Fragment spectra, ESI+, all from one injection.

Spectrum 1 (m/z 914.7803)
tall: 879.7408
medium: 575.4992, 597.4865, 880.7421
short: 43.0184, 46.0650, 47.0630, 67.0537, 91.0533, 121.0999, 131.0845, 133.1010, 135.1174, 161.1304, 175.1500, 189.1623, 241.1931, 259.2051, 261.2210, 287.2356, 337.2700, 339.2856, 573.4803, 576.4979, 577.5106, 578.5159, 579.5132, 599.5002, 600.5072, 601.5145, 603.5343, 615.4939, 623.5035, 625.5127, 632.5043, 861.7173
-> Ion formula probably C57H104NO7+.
Peak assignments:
- m/z 879.7408 C57H99O6+ loss of H2O + NH3
- m/z 603.5343 C39H71O4+
- m/z 599.5002 C39H67O4+
- m/z 597.4865 C39H65O4+
- m/z 259.2051 C18H27O+

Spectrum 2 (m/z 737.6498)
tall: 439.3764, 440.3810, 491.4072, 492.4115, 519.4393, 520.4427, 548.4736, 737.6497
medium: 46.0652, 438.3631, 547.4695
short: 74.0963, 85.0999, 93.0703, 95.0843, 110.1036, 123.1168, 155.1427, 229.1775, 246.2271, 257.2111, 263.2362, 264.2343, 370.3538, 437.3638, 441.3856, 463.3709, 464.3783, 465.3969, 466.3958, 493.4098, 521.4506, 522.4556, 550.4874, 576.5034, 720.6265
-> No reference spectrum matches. Formula: undetermined. By mass alone: 74.0963 C4H12N+, 46.0652 C2H8N+.

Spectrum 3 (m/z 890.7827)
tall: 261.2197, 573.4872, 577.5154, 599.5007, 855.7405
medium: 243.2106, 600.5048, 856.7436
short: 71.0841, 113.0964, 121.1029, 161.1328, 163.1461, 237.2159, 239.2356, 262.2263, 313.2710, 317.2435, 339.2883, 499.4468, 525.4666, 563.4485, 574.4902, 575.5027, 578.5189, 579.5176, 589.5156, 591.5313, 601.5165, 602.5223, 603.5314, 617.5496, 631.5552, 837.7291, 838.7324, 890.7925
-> C55H104NO7+; most likely C55H100O7 as [M+NH4]+. No structure assigned. (p = 0.98).
Peak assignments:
- m/z 855.7405 C55H99O6+ loss of H2O + NH3
- m/z 837.7291 C55H97O5+ loss of 2 H2O + NH3
- m/z 601.5165 C39H69O4+
- m/z 577.5154 C37H69O4+
- m/z 575.5027 C37H67O4+
- m/z 573.4872 C37H65O4+
- m/z 261.2197 C18H29O+
- m/z 243.2106 C18H27+

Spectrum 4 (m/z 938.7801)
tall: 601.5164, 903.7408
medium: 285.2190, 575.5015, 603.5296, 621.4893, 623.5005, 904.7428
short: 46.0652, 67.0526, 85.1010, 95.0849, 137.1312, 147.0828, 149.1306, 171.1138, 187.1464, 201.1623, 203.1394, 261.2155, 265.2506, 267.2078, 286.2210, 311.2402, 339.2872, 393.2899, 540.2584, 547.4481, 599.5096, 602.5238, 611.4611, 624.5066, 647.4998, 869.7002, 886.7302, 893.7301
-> Ion formula probably C59H104NO7+.
Peak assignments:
- m/z 903.7408 C59H99O6+ loss of H2O + NH3
- m/z 623.5005 C41H67O4+
- m/z 601.5164 C39H69O4+
- m/z 575.5015 C37H67O4+

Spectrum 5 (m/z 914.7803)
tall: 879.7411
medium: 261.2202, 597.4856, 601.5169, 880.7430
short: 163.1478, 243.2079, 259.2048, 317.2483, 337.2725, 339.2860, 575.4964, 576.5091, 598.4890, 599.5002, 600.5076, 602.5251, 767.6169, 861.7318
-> Ion formula probably C57H104NO7+.
Peak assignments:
- m/z 879.7411 C57H99O6+ loss of H2O + NH3
- m/z 601.5169 C39H69O4+
- m/z 599.5002 C39H67O4+
- m/z 597.4856 C39H65O4+
- m/z 261.2202 C18H29O+

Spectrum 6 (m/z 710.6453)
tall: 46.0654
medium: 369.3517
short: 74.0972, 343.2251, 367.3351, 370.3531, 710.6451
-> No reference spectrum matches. Ranked ion formulas (unconfirmed): C47H84NO3+ (score 0.79, explains 86%). By mass alone: 46.0654 C2H8N+.

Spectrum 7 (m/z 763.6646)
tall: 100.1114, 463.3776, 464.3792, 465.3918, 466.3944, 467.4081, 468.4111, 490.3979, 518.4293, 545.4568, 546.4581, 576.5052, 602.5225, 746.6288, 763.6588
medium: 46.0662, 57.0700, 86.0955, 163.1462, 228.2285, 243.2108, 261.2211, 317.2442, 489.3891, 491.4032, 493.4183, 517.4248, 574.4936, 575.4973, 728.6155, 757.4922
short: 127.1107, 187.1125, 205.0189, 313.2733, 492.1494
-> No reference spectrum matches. Formula: undetermined. By mass alone: 100.1114 C6H14N+, 57.0700 C4H9+.

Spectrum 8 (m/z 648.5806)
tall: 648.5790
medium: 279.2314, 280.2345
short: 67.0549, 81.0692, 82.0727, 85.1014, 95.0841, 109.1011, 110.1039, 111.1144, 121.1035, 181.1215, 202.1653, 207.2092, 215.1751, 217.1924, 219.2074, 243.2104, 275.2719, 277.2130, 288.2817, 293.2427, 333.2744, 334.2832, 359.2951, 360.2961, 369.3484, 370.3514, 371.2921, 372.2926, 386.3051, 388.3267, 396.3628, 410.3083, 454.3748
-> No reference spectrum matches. Formula: undetermined. By mass alone: 109.1011 C8H13+, 85.1014 C6H13+, 81.0692 C6H9+.

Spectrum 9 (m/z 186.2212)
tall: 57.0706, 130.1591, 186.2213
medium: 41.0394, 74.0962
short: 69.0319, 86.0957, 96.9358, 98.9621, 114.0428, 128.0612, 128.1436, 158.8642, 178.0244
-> Ion formula probably C12H28N+. This spectrum alone may not be enough to confirm it. (p = 0.84).
Peak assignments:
- m/z 186.2213 C12H28N+ (precursor)
- m/z 130.1591 C8H20N+ loss of C4H8
- m/z 128.1436 C8H18N+ loss of C4H10
- m/z 86.0957 C5H12N+
- m/z 74.0962 C4H12N+
- m/z 57.0706 C4H9+
- m/z 41.0394 C3H5+

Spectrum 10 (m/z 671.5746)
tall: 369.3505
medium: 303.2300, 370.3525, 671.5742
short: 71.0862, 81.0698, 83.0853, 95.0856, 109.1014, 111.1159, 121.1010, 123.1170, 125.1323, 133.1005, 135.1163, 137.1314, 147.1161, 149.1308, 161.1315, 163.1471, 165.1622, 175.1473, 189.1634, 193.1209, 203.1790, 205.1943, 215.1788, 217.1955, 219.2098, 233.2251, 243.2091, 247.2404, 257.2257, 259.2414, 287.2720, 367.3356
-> A weak lead: CE 20:5, C47H74O2, [M+H]+. (p = 0.56).
Peak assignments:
- m/z 671.5742 C47H75O2+ (precursor)
- m/z 369.3505 C27H45+
- m/z 303.2300 C20H31O2+
- m/z 243.2091 C18H27+
- m/z 161.1315 C12H17+
- m/z 147.1161 C11H15+
- m/z 135.1163 C10H15+

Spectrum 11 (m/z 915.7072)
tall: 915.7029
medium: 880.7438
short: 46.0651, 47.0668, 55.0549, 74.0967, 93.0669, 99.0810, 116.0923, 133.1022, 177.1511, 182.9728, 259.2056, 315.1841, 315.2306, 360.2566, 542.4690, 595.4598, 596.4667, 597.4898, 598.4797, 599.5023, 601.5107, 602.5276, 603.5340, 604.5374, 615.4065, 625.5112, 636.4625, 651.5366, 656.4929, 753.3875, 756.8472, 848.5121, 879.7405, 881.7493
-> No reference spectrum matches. Formula: undetermined. By mass alone: 74.0967 C4H12N+, 46.0651 C2H8N+.

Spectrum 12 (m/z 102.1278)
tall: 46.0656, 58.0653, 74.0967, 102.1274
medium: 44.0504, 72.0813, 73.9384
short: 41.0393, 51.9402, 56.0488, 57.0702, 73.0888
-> [M+H]+ of C6H15N, probably Triethylamine, CCN(CC)CC. Likely class: Organonitrogen compounds. (p = 0.80).
Peak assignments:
- m/z 102.1274 C6H16N+ (precursor)
- m/z 74.0967 C4H12N+ loss of C2H4
- m/z 72.0813 C4H10N+ loss of C2H6
- m/z 58.0653 C3H8N+ loss of C3H8
- m/z 57.0702 C4H9+ loss of C2H7N
- m/z 46.0656 C2H8N+ loss of C4H8
- m/z 41.0393 C3H5+ loss of C3H11N
Candidates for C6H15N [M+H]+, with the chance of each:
- Triethylamine, CCN(CC)CC: 0.80
- none of these: 0.20

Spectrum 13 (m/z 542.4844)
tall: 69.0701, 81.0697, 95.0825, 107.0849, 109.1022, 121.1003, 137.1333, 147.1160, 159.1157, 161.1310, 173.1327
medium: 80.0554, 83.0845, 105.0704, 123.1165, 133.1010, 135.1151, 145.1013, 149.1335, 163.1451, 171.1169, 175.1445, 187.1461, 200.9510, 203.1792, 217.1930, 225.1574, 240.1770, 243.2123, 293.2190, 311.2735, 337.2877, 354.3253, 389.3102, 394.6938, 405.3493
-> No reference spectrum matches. Formula: undetermined. By mass alone: 173.1327 C13H17+, 171.1169 C13H15+, 159.1157 C12H15+, 147.1160 C11H15+, 145.1013 C11H13+, 133.1010 C10H13+, 123.1165 C9H15+, 121.1003 C9H13+, 107.0849 C8H11+, 81.0697 C6H9+, 69.0701 C5H9+.

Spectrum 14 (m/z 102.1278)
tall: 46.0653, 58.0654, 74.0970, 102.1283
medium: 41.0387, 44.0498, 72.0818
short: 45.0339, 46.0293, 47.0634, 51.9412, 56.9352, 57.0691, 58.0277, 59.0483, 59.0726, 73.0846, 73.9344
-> [M+H]+ of C6H15N, probably Triethylamine, CCN(CC)CC. (p = 0.80).
Peak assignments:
- m/z 102.1283 C6H16N+ (precursor)
- m/z 74.0970 C4H12N+ loss of C2H4
- m/z 58.0654 C3H8N+ loss of C3H8
- m/z 46.0653 C2H8N+ loss of C4H8
- m/z 44.0498 C2H6N+ loss of C4H10
- m/z 41.0387 C3H5+ loss of C3H11N
Candidates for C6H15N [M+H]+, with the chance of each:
- Triethylamine, CCN(CC)CC: 0.80
- none of these: 0.20

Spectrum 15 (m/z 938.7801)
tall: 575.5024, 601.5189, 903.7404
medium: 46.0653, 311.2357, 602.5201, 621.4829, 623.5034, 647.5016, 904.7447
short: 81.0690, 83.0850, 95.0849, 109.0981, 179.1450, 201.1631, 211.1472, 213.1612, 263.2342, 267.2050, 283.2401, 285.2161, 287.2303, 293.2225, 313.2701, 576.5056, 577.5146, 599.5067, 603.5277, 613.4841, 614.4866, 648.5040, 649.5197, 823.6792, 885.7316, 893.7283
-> Ion formula probably C59H104NO7+. (p = 0.56).
Peak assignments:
- m/z 903.7404 C59H99O6+ loss of H2O + NH3
- m/z 623.5034 C41H67O4+
- m/z 601.5189 C39H69O4+
- m/z 575.5024 C37H67O4+
- m/z 311.2357 C22H31O+
- m/z 201.1631 C15H21+
- m/z 95.0849 C7H11+
- m/z 81.0690 C6H9+

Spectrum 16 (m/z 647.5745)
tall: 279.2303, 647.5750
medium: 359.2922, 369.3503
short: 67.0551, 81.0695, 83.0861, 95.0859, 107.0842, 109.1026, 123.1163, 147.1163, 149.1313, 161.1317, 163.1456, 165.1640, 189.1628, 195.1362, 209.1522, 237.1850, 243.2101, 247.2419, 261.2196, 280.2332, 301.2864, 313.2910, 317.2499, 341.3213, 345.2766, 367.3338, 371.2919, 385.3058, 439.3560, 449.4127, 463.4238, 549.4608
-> Ion formula probably C45H75O2+. Likely class: Steroids and steroid derivatives. (p = 0.71).
Peak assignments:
- m/z 647.5750 C45H75O2+ (precursor)
- m/z 449.4127 C33H53+
- m/z 439.3560 C30H47O2+
- m/z 369.3503 C27H45+
- m/z 367.3338 C27H43+
- m/z 359.2922 C24H39O2+
- m/z 345.2766 C23H37O2+
- m/z 279.2303 C18H31O2+
- m/z 261.2196 C18H29O+
- m/z 243.2101 C18H27+
- m/z 237.1850 C15H25O2+
- m/z 209.1522 C13H21O2+
- m/z 189.1628 C14H21+
- m/z 161.1317 C12H17+
- m/z 149.1313 C11H17+
- m/z 147.1163 C11H15+
- m/z 123.1163 C9H15+
- m/z 95.0859 C7H11+
- m/z 83.0861 C6H11+
- m/z 81.0695 C6H9+

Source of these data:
Sample origin: Homo sapiens
Mass spectrometer: 6545 Q-TOF LC/MS
Data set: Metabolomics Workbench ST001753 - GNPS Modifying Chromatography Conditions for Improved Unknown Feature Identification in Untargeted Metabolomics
